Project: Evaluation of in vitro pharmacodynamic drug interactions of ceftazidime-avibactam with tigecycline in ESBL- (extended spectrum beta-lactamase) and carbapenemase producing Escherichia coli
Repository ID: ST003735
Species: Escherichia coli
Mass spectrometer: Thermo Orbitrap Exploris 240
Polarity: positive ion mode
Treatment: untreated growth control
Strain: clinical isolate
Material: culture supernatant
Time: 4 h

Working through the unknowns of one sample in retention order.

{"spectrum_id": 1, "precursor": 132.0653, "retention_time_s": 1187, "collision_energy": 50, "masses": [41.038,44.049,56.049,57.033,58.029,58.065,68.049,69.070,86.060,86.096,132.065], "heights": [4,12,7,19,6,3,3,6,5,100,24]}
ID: Composition C5H10NO3+; not identified further. Much of the strong signal is not assigned to this ion. The spectrum may be mixed.

{"spectrum_id": 2, "precursor": 133.0315, "retention_time_s": 1188, "collision_energy": 50, "masses": [44.979,53.039,57.033,58.995,61.011,86.096,87.026,87.100,133.032], "heights": [31,6,9,12,91,9,100,38,32], "ion": ["CHS+ loss of C4H8O2","C4H5+ loss of CH4O2S","C3H5O+ loss of C2H4OS","C2H3S+ loss of C3H6O2","C2H5S+ loss of C3H4O2","","C4H7S+ loss of CH2O2","","C5H9O2S+ (precursor)"]}
ID: Likely formula C5H8O2S ([M+H]+, ion C5H9O2S+). Estimated probability 0.73. The spectrum may be mixed.
Possible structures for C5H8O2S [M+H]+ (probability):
- 3-methylsulfanyloxolan-2-one, CSC1CCOC1=O (0.19)
- other (0.81)

{"spectrum_id": 3, "precursor": 219.1336, "charge": "1+", "retention_time_s": 1188, "collision_energy": 50, "masses": [60.044,72.081,74.060,86.096], "heights": [56,38,100,65], "ion": ["C2H6NO+","C4H10N+","C3H8NO+","C5H12N+"]}
ID: Likely formula C9H18N2O4 ([M+H]+, ion C9H19N2O4+). Likely class: Carboxylic acids and derivatives. Estimated probability 0.80.

{"spectrum_id": 4, "precursor": 197.1282, "charge": "1+", "retention_time_s": 1188, "collision_energy": 50, "masses": [70.065,72.081,84.045,98.060,127.877,197.130], "heights": [100,41,33,89,22,27], "ion": ["C4H8N+","C4H10N+","C4H6NO+","C5H8NO+ loss of C5H9NO","","C10H17N2O2+ (precursor)"]}
ID: Likely formula C10H16N2O2 ([M+H]+, ion C10H17N2O2+). Estimated probability 0.82.
Possible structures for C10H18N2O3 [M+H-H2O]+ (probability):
- Valylproline, CC(C)C(N)C(=O)N1CCCC1C(=O)O (0.11)
- other (0.89)

{"spectrum_id": 5, "precursor": 270.1807, "charge": "1+", "retention_time_s": 1188, "collision_energy": 50, "masses": [84.081,86.096,112.076,211.145,225.160], "heights": [93,52,100,87,75], "ion": ["C5H10N+","C5H12N+","C6H10NO+","C11H19N2O2+ loss of C2H5NO","C12H21N2O2+ loss of CH3NO"]}
ID: Tentative composition C13H24N3O3+. Estimated probability 0.58.

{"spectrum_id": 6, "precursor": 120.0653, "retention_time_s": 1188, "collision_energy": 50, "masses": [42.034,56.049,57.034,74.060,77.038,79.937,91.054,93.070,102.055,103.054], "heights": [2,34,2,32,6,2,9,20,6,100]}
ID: Composition C4H10NO3+; not identified further.

{"spectrum_id": 7, "precursor": 182.0809, "charge": "1+", "retention_time_s": 1189, "collision_energy": 50, "masses": [91.054,123.044,136.076,142.126], "heights": [52,49,100,34], "ion": ["C7H7+ loss of C2H5NO3","C7H7O2+ loss of C2H5NO","C8H10NO+ loss of CH2O2",""]}
ID: Likely formula C9H11NO3 ([M+H]+, ion C9H12NO3+). Estimated probability 0.86.
Possible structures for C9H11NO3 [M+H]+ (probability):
- 3-Hydroxyphenylalanine, NC(Cc1cccc(O)c1)C(=O)O (0.37)
- Tyrosine, NC(Cc1ccc(O)cc1)C(=O)O (0.04)
- other (0.59)

{"spectrum_id": 8, "precursor": 104.0704, "retention_time_s": 1189, "collision_energy": 50, "masses": [56.049,58.065,61.010,68.050,74.060,104.070], "heights": [100,10,61,5,5,8], "ion": ["C3H6N+ loss of CH4O2","C3H8N+ loss of CH2O2","","C4H6N+ loss of 2 H2O","C3H8NO+ loss of CH2O","C4H10NO2+ (precursor)"]}
ID: Likely formula C4H9NO2 ([M+H]+, ion C4H10NO2+). Estimated probability 0.86.
Possible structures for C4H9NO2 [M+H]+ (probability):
- (3-aminooxetan-3-yl)methanol, NC1(CO)COC1 (0.11)
- other (0.89)

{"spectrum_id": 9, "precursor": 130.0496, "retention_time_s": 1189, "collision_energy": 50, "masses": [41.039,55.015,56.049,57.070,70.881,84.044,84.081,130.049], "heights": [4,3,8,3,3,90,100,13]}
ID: Composition C5H8NO3+; not identified further.

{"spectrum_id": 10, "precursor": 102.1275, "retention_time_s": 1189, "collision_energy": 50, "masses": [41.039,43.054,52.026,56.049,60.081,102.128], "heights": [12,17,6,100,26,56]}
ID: Composition C6H16N+; not identified further.

{"spectrum_id": 11, "precursor": 84.0442, "retention_time_s": 1190, "collision_energy": 50, "masses": [50.958,56.049,84.044], "heights": [13,81,100], "ion": ["","C3H6N+ loss of CO","C4H6NO+ (precursor)"]}
ID: Likely formula C4H5NO ([M+H]+, ion C4H6NO+). Estimated probability 0.78. The spectrum may be mixed.

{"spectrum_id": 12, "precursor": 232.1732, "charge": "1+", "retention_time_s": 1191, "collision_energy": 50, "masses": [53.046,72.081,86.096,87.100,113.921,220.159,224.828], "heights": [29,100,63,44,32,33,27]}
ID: Composition C11H23N2O3+; not identified further. The selected precursor is its M+1 isotope peak.

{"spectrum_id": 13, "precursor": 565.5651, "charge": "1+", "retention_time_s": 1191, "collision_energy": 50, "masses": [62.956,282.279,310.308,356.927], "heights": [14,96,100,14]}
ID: Composition C36H73N2O2+; not identified further. A better scan would help confirm this.

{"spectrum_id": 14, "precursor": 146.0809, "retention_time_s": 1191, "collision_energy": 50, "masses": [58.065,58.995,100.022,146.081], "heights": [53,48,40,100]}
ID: Composition C6H12NO3+; not identified further. A better scan would help confirm this.

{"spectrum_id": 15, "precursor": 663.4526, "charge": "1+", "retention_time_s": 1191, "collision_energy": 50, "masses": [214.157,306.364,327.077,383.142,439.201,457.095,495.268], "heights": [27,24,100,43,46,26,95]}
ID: Composition C42H64O4P+; not identified further. A better scan would help confirm this.

{"spectrum_id": 16, "precursor": 215.1387, "charge": "1+", "retention_time_s": 1191, "collision_energy": 50, "masses": [70.065,215.139], "heights": [100,3], "ion": ["C4H8N+","C10H19N2O3+ (precursor)"]}
ID: Likely H-Pro-Val-OH, CC(C)C(NC(=O)C1CCCN1)C(=O)O or a close isomer (C10H18N2O3, [M+H]+). Likely class: Carboxylic acids and derivatives. Estimated probability 0.78.
Possible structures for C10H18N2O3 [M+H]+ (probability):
- H-Pro-Val-OH, CC(C)C(NC(=O)C1CCCN1)C(=O)O (0.78)
- other (0.22)
